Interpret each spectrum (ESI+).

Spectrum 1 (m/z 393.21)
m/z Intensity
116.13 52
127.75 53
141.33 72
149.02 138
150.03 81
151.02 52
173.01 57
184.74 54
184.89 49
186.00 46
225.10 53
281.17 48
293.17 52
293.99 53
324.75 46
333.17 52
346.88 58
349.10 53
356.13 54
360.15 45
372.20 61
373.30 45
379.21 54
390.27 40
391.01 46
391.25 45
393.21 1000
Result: Ion formula probably C25H29O4+. A better scan would help confirm this. It comes off at 17.5 min.

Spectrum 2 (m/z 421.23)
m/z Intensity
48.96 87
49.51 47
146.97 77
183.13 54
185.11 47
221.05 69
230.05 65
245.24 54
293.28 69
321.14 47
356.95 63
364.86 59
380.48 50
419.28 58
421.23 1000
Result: Ion formula probably C18H39NaO7P+. This ion alone may not settle the call. It comes off at 15.6 min.

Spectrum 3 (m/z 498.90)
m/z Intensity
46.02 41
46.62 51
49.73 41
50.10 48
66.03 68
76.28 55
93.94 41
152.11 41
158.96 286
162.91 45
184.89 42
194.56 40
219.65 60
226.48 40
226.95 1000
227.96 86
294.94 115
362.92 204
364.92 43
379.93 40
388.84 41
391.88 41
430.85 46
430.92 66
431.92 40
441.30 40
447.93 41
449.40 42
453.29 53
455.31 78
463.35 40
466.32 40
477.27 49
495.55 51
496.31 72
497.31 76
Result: Likely inorganic or metal-containing ion. A better scan would help confirm this. Confidence 0.66. It comes off at 19.8 min.

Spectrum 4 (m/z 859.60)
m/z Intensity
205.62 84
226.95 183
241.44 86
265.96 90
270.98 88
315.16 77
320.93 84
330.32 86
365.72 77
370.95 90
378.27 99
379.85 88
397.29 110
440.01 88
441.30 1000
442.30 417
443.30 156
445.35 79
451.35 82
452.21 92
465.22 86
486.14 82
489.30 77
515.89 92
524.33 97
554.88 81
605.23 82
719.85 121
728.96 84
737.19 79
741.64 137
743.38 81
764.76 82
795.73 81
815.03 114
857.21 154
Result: Ion formula C52H84NaO8+; adduct and structure open. A better scan would help confirm this. Confidence 0.96. It comes off at 19.5 min.

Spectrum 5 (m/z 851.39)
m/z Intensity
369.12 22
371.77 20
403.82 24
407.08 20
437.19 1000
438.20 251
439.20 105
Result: Ion formula probably C48H60NaO12+. A better scan would help confirm this. Confidence 0.74. It comes off at 13.6 min.

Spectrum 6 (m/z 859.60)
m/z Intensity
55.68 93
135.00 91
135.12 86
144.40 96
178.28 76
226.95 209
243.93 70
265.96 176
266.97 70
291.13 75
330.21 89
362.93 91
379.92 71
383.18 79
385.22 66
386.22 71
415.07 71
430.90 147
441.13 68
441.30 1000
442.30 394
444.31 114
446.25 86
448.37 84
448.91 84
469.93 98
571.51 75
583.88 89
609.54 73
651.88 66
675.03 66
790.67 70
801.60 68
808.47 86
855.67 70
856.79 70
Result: Ion formula C52H84NaO8+; adduct and structure open. A better scan would help confirm this. Confidence 0.96. It comes off at 19.6 min.

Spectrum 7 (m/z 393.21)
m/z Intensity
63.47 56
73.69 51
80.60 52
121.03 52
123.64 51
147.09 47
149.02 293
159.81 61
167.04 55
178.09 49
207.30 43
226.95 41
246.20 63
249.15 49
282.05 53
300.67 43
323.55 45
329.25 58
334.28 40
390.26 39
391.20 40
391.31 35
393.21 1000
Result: Ion formula probably C25H29O4+. A better scan would help confirm this. It comes off at 17.6 min.

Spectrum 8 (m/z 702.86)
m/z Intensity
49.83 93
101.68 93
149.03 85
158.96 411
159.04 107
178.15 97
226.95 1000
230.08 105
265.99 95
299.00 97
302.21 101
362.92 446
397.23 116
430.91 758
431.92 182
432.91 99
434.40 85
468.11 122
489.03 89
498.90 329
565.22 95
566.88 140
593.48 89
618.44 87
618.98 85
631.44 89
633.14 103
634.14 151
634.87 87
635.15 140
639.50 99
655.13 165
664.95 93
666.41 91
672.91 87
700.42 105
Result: Reads as salt cluster ion (C10H6O16F6Na9+). A better scan would help confirm this. Confidence 0.89. It comes off at 19.9 min.

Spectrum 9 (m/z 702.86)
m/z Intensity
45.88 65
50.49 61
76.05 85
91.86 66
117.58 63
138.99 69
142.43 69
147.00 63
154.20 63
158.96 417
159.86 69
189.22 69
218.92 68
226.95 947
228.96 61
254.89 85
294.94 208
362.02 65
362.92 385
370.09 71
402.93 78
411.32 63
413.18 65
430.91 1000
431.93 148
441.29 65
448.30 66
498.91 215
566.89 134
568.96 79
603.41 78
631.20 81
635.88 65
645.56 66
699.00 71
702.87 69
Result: Reads as salt cluster ion (C10H6O16F6Na9+). A better scan would help confirm this. Confidence 0.89. It comes off at 20.0 min.

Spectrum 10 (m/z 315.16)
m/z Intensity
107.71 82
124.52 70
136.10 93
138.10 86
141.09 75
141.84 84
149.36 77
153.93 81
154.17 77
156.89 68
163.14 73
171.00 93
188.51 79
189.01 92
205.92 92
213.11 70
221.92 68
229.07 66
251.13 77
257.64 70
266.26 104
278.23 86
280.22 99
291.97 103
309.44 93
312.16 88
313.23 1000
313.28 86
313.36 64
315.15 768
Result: Ion formula probably C14H23N2O6+. The call may need more than this one scan. It comes off at 15.3 min.

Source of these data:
Organism: Peltigera hymenina (lichen)
Instrument: maXis
Extract: 50:50 acetonitrile/water
Method: UHPLC C18, Maxis Q-TOF, positive ESI
Material: lichen surface scrape
Dataset: Peltigera sp Lichen Average Surface Scrape
Repository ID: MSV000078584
